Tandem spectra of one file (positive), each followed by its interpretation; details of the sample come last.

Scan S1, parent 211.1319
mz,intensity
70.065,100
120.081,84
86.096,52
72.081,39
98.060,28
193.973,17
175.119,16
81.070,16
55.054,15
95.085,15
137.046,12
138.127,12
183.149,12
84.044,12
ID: Low-mass fragments fit 138.127 C9H16N+, 137.046 C5H5N4O+, 95.085 C7H11+, 86.096 C5H12N+, 81.070 C6H9+, 72.081 C4H10N+, 55.054 C4H7+. Possible markers: 86.096 (leucine or isoleucine immonium). Formula: undetermined. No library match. tR 0.8 min.

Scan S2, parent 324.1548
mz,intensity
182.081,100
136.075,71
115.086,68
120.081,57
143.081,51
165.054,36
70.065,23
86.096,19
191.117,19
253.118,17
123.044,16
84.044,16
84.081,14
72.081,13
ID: [M+H]+ of C15H21N3O5; a weak lead is Ala-Ala-Tyr, CC(N)C(=O)NC(C)C(=O)NC(Cc1ccc(O)cc1)C(=O)O or something close to it. tR 0.8 min.
Peak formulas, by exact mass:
  m/z 70.065 C4H8N+
  m/z 72.081 C4H10N+
  m/z 84.044 C4H6NO+
  m/z 84.081 C5H10N+
  m/z 86.096 C5H12N+
  m/z 115.086 C5H11N2O+
  m/z 120.081 C8H10N+
  m/z 123.044 C7H7O2+
  m/z 136.075 C8H10NO+
  m/z 143.081 C6H11N2O2+
  m/z 165.054 C9H9O3+
  m/z 182.081 C9H12NO3+
  m/z 191.117 C11H15N2O+
  m/z 253.118 C12H17N2O4+
Candidates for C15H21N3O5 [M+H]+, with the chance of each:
  Ala-Ala-Tyr, CC(N)C(=O)NC(C)C(=O)NC(Cc1ccc(O)cc1)C(=O)O: 0.63
  none of these: 0.37

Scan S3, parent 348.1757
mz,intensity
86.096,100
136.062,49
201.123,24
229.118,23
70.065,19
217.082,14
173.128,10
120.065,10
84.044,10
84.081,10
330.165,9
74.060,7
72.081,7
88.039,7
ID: [M+H]+ of C14H25N3O7; a weak lead is Ile-Asp-Thr, CCC(C)C(N)C(=O)NC(CC(=O)O)C(=O)NC(C(=O)O)C(C)O or something close to it. tR 0.8 min.
Peak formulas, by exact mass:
  m/z 70.065 C4H8N+
  m/z 72.081 C4H10N+
  m/z 74.060 C3H8NO+
  m/z 84.044 C4H6NO+
  m/z 84.081 C5H10N+
  m/z 86.096 C5H12N+
  m/z 88.039 C3H6NO2+
  m/z 120.065 C4H10NO3+
  m/z 173.128 C8H17N2O2+
  m/z 201.123 C9H17N2O3+
  m/z 217.082 C8H13N2O5+
  m/z 229.118 C10H17N2O4+
  m/z 330.165 C14H24N3O6+
Candidates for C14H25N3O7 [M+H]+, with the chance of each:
  Ile-Asp-Thr, CCC(C)C(N)C(=O)NC(CC(=O)O)C(=O)NC(C(=O)O)C(C)O: 0.35
  Leu-Asp-Thr, CC(C)CC(N)C(=O)NC(CC(=O)O)C(=O)NC(C(=O)O)C(C)O: 0.05
  none of these: 0.60

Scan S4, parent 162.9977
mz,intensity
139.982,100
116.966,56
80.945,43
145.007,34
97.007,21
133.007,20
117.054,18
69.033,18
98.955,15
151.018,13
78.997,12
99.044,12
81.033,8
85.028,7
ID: Formula: undetermined. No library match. tR 0.9 min.

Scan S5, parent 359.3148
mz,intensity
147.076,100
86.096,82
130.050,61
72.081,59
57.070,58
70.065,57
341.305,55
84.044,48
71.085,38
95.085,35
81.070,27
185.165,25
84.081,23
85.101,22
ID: Losses from the precursor: H2O to 341.305. Low-mass fragments fit 147.076 C5H11N2O3+, 130.050 C5H8NO3+, 95.085 C7H11+, 86.096 C5H12N+, 85.101 C6H13+, 84.081 C5H10N+, 84.044 C4H6NO+, 81.070 C6H9+, 72.081 C4H10N+, 71.085 C5H11+, 70.065 C4H8N+, 57.070 C4H9+. Possible markers: 86.096 (leucine or isoleucine immonium), 84.081 (lysine or pipecolate immonium), 84.044 (glutamate or glutamine fragment). Formula: undetermined. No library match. tR 0.9 min.

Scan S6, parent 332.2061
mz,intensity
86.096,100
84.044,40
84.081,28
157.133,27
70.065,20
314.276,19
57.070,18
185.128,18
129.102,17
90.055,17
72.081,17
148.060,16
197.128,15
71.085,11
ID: Ion formula probably C16H30NO6+. A better scan would help confirm this. tR 0.9 min.
Peak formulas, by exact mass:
  m/z 57.070 C4H9+
  m/z 70.065 C4H8N+
  m/z 71.085 C5H11+
  m/z 72.081 C4H10N+
  m/z 84.044 C4H6NO+
  m/z 84.081 C5H10N+
  m/z 86.096 C5H12N+
  m/z 90.055 C3H8NO2+
  m/z 148.060 C5H10NO4+

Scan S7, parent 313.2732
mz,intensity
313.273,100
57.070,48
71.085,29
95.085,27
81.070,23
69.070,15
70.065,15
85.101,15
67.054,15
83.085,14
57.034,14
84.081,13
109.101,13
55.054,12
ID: Low-mass fragments fit 109.101 C8H13+, 95.085 C7H11+, 85.101 C6H13+, 84.081 C5H10N+, 83.085 C6H11+, 81.070 C6H9+, 71.085 C5H11+, 70.065 C4H8N+, 69.070 C5H9+, 67.054 C5H7+, 57.070 C4H9+, 57.034 C3H5O+, 55.054 C4H7+. Possible markers: 84.081 (lysine or pipecolate immonium), 70.065 (proline immonium). Formula: undetermined. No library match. tR 0.9 min.

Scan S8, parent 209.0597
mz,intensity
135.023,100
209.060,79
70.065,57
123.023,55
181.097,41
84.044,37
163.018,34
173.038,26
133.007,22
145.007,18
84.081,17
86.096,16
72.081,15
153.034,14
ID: Losses from the precursor: 2 H2O to 173.038, C2H6O to 163.018. Low-mass fragments fit 86.096 C5H12N+, 84.081 C5H10N+, 84.044 C4H6NO+, 72.081 C4H10N+, 70.065 C4H8N+. Possible markers: 86.096 (leucine or isoleucine immonium), 84.081 (lysine or pipecolate immonium), 84.044 (glutamate or glutamine fragment). Formula: undetermined. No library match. tR 0.9 min.

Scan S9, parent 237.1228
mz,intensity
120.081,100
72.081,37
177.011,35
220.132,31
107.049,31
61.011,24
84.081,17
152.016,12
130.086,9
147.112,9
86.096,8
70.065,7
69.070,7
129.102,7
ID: Likely formula C12H16N2O3 ([M+H]+, ion C12H17N2O3+). tR 0.9 min.
Peak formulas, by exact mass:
  m/z 69.070 C5H9+
  m/z 70.065 C4H8N+
  m/z 72.081 C4H10N+
  m/z 84.081 C5H10N+
  m/z 86.096 C5H12N+
  m/z 107.049 C7H7O+
  m/z 120.081 C8H10N+
  m/z 129.102 C6H13N2O+
  m/z 130.086 C6H12NO2+

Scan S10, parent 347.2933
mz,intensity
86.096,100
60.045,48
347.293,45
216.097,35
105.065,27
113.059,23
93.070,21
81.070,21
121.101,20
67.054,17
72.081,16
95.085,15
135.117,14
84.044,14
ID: Low-mass fragments fit 135.117 C10H15+, 121.101 C9H13+, 113.059 C6H9O2+, 95.085 C7H11+, 93.070 C7H9+, 86.096 C5H12N+, 84.044 C4H6NO+, 81.070 C6H9+, 72.081 C4H10N+, 67.054 C5H7+, 60.045 C2H6NO+. Possible markers: 86.096 (leucine or isoleucine immonium). Formula: undetermined. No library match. tR 1.0 min.

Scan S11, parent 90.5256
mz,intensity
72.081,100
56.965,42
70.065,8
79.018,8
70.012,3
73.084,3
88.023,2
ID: Formula: undetermined. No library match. tR 1.0 min.

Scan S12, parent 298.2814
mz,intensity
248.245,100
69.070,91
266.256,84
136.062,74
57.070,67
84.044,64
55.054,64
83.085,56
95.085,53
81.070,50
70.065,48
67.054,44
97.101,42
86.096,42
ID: Losses from the precursor: CH4O to 266.256. Low-mass fragments fit 97.101 C7H13+, 95.085 C7H11+, 86.096 C5H12N+, 84.044 C4H6NO+, 83.085 C6H11+, 81.070 C6H9+, 70.065 C4H8N+, 69.070 C5H9+, 67.054 C5H7+, 57.070 C4H9+, 55.054 C4H7+. Possible markers: 86.096 (leucine or isoleucine immonium), 84.044 (glutamate or glutamine fragment), 70.065 (proline immonium). Formula: undetermined. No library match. tR 1.0 min.

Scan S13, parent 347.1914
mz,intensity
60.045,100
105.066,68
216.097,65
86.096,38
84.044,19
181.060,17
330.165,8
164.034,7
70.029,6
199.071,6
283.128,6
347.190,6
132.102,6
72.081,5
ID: Likely formula C14H26N4O6 ([M+H]+, ion C14H27N4O6+). Class: Carboxylic acids and derivatives. tR 1.0 min.
Peak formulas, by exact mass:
  m/z 60.045 C2H6NO+
  m/z 70.029 C3H4NO+
  m/z 72.081 C4H10N+
  m/z 84.044 C4H6NO+
  m/z 86.096 C5H12N+
  m/z 105.066 C3H9N2O2+
  m/z 132.102 C6H14NO2+
  m/z 164.034 C8H6NO3+
  m/z 181.060 C8H9N2O3+
  m/z 199.071 C8H11N2O4+
  m/z 216.097 C8H14N3O4+
  m/z 283.128 C13H19N2O5+
  m/z 330.165 C14H24N3O6+
  m/z 347.190 C14H27N4O6+ (precursor)
Candidates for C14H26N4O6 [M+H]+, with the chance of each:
  Ser-Gln-Leu, CC(C)CC(NC(=O)C(CCC(N)=O)NC(=O)C(N)CO)C(=O)O: 0.27
  Ser-Gln-Ile, CCC(C)C(NC(=O)C(CCC(N)=O)NC(=O)C(N)CO)C(=O)O: 0.08
  none of these: 0.65

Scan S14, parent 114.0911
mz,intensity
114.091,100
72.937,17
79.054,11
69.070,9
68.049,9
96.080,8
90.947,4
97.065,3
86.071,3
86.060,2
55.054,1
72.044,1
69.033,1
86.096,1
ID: [M+H]+ of C6H11NO; best candidate, uncertain: Caprolactam, OC1=NCCCCC1. tR 1.0 min.
Peak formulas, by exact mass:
  m/z 55.054 C4H7+
  m/z 68.049 C4H6N+
  m/z 69.033 C4H5O+
  m/z 69.070 C5H9+
  m/z 72.044 C3H6NO+
  m/z 79.054 C6H7+
  m/z 86.060 C4H8NO+
  m/z 86.096 C5H12N+
  m/z 96.080 C6H10N+
  m/z 97.065 C6H9O+
  m/z 114.091 C6H12NO+ (precursor)
Candidates, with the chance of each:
  Caprolactam, OC1=NCCCCC1 as [M+H]+: 0.53
  Aminocaproic acid, NCCCCCC(=O)O as [M+H-H2O]+: 0.04
  none of these: 0.43

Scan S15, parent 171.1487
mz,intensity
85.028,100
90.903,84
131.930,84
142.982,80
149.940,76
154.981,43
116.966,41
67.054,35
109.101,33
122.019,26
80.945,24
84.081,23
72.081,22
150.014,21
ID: Composition C9H19N2O+; not identified further. A better scan would help confirm this. Much of the strong signal is not assigned to this ion. tR 1.0 min.

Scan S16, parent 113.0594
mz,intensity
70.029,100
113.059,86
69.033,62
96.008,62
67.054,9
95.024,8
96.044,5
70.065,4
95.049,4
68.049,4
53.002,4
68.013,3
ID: Likely formula C6H8O2 ([M+H]+, ion C6H9O2+). tR 1.0 min.

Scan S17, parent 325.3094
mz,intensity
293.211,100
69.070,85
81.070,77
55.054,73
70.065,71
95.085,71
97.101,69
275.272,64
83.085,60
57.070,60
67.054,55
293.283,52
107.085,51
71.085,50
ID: Losses from the precursor: CH4O to 293.283. Low-mass fragments fit 107.085 C8H11+, 97.101 C7H13+, 95.085 C7H11+, 83.085 C6H11+, 81.070 C6H9+, 71.085 C5H11+, 70.065 C4H8N+, 69.070 C5H9+, 67.054 C5H7+, 57.070 C4H9+, 55.054 C4H7+. Possible markers: 70.065 (proline immonium). Formula: undetermined. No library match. tR 1.0 min.

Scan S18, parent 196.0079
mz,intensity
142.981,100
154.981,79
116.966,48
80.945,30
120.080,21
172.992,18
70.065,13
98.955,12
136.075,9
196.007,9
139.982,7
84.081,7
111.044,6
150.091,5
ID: Likely metal adduct ion. tR 1.0 min.

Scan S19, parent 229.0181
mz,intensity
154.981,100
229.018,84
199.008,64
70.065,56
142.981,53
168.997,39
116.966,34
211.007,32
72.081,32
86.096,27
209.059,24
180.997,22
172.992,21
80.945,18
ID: Losses from the precursor: H2O to 211.007, CH2O to 199.008, C2H4O2 to 168.997. Formula: undetermined. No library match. tR 1.0 min.

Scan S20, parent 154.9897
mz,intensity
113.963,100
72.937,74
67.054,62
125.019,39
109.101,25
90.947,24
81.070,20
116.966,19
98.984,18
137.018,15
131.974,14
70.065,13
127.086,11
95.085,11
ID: Probably not a sample metabolite as such: iron adduct ion, FeC4H7N2O+. tR 1.0 min.

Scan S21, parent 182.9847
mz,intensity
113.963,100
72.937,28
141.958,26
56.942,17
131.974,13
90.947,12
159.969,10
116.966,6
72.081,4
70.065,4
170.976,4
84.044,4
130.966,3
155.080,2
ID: Likely inorganic or metal-containing ion. tR 1.1 min.

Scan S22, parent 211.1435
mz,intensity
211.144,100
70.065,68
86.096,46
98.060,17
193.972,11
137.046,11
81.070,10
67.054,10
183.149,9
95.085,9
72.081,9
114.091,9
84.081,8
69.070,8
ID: Likely Cyclo(proline-leucine), CC(C)CC1NC(=O)C2CCCN2C1=O or a close isomer (C11H18N2O2, [M+H]+). Class: Carboxylic acids and derivatives. tR 1.1 min.
Peak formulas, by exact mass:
  m/z 67.054 C5H7+
  m/z 69.070 C5H9+
  m/z 70.065 C4H8N+
  m/z 72.081 C4H10N+
  m/z 81.070 C6H9+
  m/z 84.081 C5H10N+
  m/z 86.096 C5H12N+
  m/z 95.085 C7H11+
  m/z 98.060 C5H8NO+
  m/z 114.091 C6H12NO+
  m/z 183.149 C10H19N2O+
  m/z 211.144 C11H19N2O2+ (precursor)
Candidates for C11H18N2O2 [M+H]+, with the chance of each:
  Cyclo(proline-leucine), CC(C)CC1NC(=O)C2CCCN2C1=O: 0.36
  none of these: 0.64

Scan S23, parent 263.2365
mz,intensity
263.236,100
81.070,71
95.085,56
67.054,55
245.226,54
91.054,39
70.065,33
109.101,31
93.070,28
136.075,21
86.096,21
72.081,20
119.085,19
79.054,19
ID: Losses from the precursor: H2O to 245.226. Low-mass fragments fit 119.085 C9H11+, 109.101 C8H13+, 95.085 C7H11+, 93.070 C7H9+, 91.054 C7H7+, 81.070 C6H9+, 79.054 C6H7+, 67.054 C5H7+. Possible markers: 91.054 (benzyl or tropylium). Formula: undetermined. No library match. tR 1.1 min.

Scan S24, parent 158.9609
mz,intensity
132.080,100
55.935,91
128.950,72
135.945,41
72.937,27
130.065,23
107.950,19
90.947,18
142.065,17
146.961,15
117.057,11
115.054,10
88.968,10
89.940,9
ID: Likely inorganic or metal-containing ion. tR 1.2 min.

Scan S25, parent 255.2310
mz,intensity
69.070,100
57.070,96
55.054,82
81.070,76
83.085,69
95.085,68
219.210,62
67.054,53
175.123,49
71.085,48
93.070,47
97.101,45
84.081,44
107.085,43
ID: Losses from the precursor: 2 H2O to 219.210. Low-mass fragments fit 97.101 C7H13+, 95.085 C7H11+, 83.085 C6H11+, 81.070 C6H9+, 71.085 C5H11+, 69.070 C5H9+, 67.054 C5H7+, 57.070 C4H9+, 55.054 C4H7+. Formula: undetermined. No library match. tR 1.2 min.

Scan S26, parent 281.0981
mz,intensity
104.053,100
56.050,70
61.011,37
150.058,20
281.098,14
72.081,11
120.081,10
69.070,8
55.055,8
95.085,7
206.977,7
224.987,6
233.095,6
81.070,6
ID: Likely H-met-met-oh, CSCCC(N)C(=O)NC(CCSC)C(=O)O or a close isomer (C10H20N2O3S2, [M+H]+). tR 1.2 min.
Peak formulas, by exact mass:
  m/z 55.055 C4H7+
  m/z 56.050 C3H6N+
  m/z 61.011 C2H5S+
  m/z 69.070 C5H9+
  m/z 72.081 C4H10N+
  m/z 81.070 C6H9+
  m/z 95.085 C7H11+
  m/z 104.053 C4H10NS+
  m/z 120.081 C8H10N+
  m/z 150.058 C5H12NO2S+
  m/z 233.095 C9H17N2O3S+
  m/z 281.098 C10H21N2O3S2+ (precursor)
Candidates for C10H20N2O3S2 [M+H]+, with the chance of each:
  H-met-met-oh, CSCCC(N)C(=O)NC(CCSC)C(=O)O: 0.72
  none of these: 0.28

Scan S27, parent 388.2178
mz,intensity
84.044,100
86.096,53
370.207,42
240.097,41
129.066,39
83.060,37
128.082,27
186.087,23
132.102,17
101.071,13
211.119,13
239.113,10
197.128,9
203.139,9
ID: [M+H]+ of C16H29N5O6; a weak lead is Gln-Gln-Ile, CCC(C)C(NC(=O)C(CCC(N)=O)NC(=O)C(N)CCC(N)=O)C(=O)O or something close to it. tR 1.2 min.
Peak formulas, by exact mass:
  m/z 83.060 C4H7N2+
  m/z 84.044 C4H6NO+
  m/z 86.096 C5H12N+
  m/z 101.071 C4H9N2O+
  m/z 128.082 C5H10N3O+
  m/z 129.066 C5H9N2O2+
  m/z 132.102 C6H14NO2+
  m/z 186.087 C7H12N3O3+
  m/z 197.128 C10H17N2O2+
  m/z 203.139 C9H19N2O3+
  m/z 211.119 C9H15N4O2+
  m/z 239.113 C10H15N4O3+
  m/z 240.097 C10H14N3O4+
  m/z 370.207 C16H28N5O5+
Candidates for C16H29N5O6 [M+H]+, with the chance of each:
  Gln-Gln-Leu, CC(C)CC(NC(=O)C(CCC(N)=O)NC(=O)C(N)CCC(N)=O)C(=O)O: 0.28
  Gln-Gln-Ile, CCC(C)C(NC(=O)C(CCC(N)=O)NC(=O)C(N)CCC(N)=O)C(=O)O: 0.15
  none of these: 0.57

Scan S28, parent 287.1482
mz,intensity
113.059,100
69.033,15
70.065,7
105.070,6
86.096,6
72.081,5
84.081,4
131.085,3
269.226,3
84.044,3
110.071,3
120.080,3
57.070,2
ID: Likely C=C(C)C(=O)OCCOCCOCCOC(=O)C(=C)C (C14H22O6, [M+H]+). tR 1.2 min.
Peak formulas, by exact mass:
  m/z 69.033 C4H5O+ from *C(=O)C(=C)C
  m/z 105.070 C8H9+
  m/z 113.059 C6H9O2+ from *CCOC(=O)C(=C)C
Candidates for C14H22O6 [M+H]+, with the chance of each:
  C=C(C)C(=O)OCCOCCOCCOC(=O)C(=C)C: 0.71
  none of these: 0.29

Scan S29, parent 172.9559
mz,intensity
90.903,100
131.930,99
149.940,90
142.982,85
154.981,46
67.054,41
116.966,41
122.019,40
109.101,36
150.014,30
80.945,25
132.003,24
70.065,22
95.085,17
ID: Formula: undetermined. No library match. tR 1.2 min.

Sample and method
Acquired on: Q Exactive
Sample metadata: method: C8 reverse phase, positive ESI, Q Exactive Plus, ddMS2; run type: pooled QC
Project: Mice GIMap Stomach Positive
Repository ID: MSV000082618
